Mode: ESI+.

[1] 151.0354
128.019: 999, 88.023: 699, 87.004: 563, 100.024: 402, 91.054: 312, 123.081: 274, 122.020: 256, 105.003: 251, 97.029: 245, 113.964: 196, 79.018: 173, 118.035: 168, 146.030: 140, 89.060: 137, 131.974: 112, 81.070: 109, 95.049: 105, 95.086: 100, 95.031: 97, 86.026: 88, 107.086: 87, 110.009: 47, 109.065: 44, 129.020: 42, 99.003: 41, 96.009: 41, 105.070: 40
Reads as magnesium adduct ion (MgC5H7N2O2+). (p = 0.64). Eluted at 3.7 min.

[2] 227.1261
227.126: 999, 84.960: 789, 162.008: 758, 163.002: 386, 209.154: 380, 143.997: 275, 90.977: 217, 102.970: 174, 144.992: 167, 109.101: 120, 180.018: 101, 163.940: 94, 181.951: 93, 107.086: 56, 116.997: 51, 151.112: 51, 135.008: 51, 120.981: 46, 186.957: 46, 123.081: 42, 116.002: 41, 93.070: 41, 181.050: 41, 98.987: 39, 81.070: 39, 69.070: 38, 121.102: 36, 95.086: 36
Ion formula probably C10H20NaO4+. This spectrum alone may not be enough to confirm it. Much of the strong signal is not assigned to this ion. Eluted at 3.6 min.

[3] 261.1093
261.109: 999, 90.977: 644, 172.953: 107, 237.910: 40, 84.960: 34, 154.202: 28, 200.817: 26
Reads as inorganic or metal-containing ion. (p = 0.80). Eluted at 3.7 min.

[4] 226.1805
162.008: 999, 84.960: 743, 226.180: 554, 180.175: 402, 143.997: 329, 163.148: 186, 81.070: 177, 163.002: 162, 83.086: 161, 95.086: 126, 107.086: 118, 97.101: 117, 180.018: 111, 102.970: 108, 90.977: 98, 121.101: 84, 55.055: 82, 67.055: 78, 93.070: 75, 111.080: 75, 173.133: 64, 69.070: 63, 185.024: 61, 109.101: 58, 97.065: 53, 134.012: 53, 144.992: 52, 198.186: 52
Ion formula probably C13H24NO2+. Much of the strong signal is not assigned to this ion. Eluted at 3.7 min.

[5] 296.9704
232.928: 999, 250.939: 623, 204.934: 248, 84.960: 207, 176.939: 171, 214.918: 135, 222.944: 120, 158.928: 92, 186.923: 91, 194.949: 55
Reads as inorganic or metal-containing ion. (p = 0.80). Eluted at 3.6 min.

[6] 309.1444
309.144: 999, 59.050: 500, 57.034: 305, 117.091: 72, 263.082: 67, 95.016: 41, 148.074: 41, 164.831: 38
Ion formula probably C15H21N2O5+. This spectrum alone may not be enough to confirm it. (p = 0.75). Eluted at 3.7 min.
Fragment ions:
m/z 57.034 C3H5O+
m/z 59.050 C3H7O+
m/z 117.091 C6H13O2+
m/z 309.144 C15H21N2O5+ (precursor)

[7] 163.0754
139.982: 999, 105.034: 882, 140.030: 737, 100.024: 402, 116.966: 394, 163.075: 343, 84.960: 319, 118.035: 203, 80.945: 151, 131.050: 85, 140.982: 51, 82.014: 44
Ion formula probably C10H11O2+. Possibly formed in the source. Much of the strong signal is not assigned to this ion. Eluted at 3.7 min.

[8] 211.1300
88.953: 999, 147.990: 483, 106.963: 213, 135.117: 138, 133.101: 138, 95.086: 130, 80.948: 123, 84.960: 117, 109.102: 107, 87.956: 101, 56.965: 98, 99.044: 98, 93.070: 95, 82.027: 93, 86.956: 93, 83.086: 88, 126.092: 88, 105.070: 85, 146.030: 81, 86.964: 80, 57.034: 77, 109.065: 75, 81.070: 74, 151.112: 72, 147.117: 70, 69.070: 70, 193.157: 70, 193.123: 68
Fragments with one fitting formula: 83.086 C6H11+, 69.070 C5H9+, 57.034 C3H5O+. No confident formula. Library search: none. Eluted at 3.8 min.

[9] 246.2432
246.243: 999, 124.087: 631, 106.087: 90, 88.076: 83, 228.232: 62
Composition C14H32NO2+; not identified further. Eluted at 3.7 min.

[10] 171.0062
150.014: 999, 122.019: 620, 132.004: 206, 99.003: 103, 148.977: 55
Ion formula probably C8H4NaO3+. Another ion of the same compound would help confirm this. Much of the strong signal is not assigned to this ion. Eluted at 3.7 min.

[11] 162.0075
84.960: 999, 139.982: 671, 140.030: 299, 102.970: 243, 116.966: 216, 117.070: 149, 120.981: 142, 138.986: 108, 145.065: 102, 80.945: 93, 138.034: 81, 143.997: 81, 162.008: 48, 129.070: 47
Reads as inorganic or metal-containing ion. (p = 0.80). Eluted at 3.6 min.

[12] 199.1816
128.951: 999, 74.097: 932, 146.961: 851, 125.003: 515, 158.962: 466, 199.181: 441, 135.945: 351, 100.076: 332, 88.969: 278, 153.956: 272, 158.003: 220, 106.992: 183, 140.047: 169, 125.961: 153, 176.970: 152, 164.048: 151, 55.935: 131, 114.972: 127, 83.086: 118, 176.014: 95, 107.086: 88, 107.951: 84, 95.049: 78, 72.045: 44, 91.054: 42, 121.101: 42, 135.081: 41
Ion formula probably C11H23N2O+. This spectrum alone may not be enough to confirm it. Much of the strong signal is not assigned to this ion. Eluted at 3.6 min.

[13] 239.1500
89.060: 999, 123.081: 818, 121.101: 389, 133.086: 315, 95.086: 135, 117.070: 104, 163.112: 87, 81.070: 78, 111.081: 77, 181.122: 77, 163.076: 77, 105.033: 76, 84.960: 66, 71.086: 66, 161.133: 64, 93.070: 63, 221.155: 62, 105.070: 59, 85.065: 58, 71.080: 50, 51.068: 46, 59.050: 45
[M+H]+ of C10H22O6; best candidate, uncertain: pentaethylene glycol, OCCOCCOCCOCCOCCO. Likely class: Organooxygen compounds. A better scan would help confirm this. (p = 0.54). Eluted at 3.6 min.
Fragment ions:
m/z 59.050 C3H7O+
m/z 71.086 C5H11+
m/z 81.070 C6H9+
m/z 85.065 C5H9O+
m/z 89.060 C4H9O2+
m/z 93.070 C7H9+
m/z 95.086 C7H11+
m/z 105.033 C7H5O+
m/z 105.070 C8H9+
m/z 111.081 C7H11O+
m/z 117.070 C9H9+
m/z 121.101 C9H13+
m/z 123.081 C8H11O+
m/z 133.086 C6H13O3+
Structure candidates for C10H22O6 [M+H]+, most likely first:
54% pentaethylene glycol, OCCOCCOCCOCCOCCO
46% other

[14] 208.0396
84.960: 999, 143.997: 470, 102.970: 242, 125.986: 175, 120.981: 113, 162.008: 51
Reads as calcium adduct ion (CaC7H10N3O2+). (p = 0.80). Eluted at 3.6 min.

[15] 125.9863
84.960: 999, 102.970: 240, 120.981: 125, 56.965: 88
Reads as calcium adduct ion (CaC3H4NO2+). (p = 0.65). Eluted at 3.7 min.

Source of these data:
Source: Homo sapiens
Mass spectrometer: Q Exactive
Run details: run type: standard; material: standard mix of compounds; method: C18 positive ESI, Q Exactive
Project: Amerindians UrbanizationGradient
Accession: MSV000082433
